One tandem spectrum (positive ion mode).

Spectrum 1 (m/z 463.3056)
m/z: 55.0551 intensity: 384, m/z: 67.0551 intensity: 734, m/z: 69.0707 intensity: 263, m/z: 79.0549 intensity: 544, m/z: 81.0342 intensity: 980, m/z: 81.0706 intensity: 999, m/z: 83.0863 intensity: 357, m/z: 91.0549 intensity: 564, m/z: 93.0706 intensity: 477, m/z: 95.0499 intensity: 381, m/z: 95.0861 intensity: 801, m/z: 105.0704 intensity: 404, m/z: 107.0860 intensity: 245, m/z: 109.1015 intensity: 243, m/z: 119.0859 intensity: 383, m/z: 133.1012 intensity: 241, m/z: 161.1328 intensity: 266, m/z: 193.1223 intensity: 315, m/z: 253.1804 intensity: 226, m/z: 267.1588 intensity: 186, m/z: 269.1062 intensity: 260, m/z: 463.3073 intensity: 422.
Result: Likely formula C27H42O6 ([M+H]+, ion C27H43O6+). CE 27.5.
Peak assignments: m/z 463.3073 C27H43O6+ (precursor); m/z 267.1588 C15H23O4+ (loss of C12H20O2); m/z 253.1804 C15H25O3+; m/z 193.1223 C12H17O2+; m/z 161.1328 C12H17+; m/z 133.1012 C10H13+; m/z 119.0859 C9H11+; m/z 109.1015 C8H13+; m/z 107.0860 C8H11+; m/z 105.0704 C8H9+; m/z 95.0861 C7H11+; m/z 95.0499 C6H7O+; m/z 93.0706 C7H9+; m/z 91.0549 C7H7+; m/z 83.0863 C6H11+; m/z 81.0706 C6H9+; m/z 81.0342 C5H5O+; m/z 79.0549 C6H7+; m/z 69.0707 C5H9+; m/z 67.0551 C5H7+; m/z 55.0551 C4H7+

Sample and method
Organism listed for the study: Phyllostachys edulis
MS platform: Q Exactive
Study: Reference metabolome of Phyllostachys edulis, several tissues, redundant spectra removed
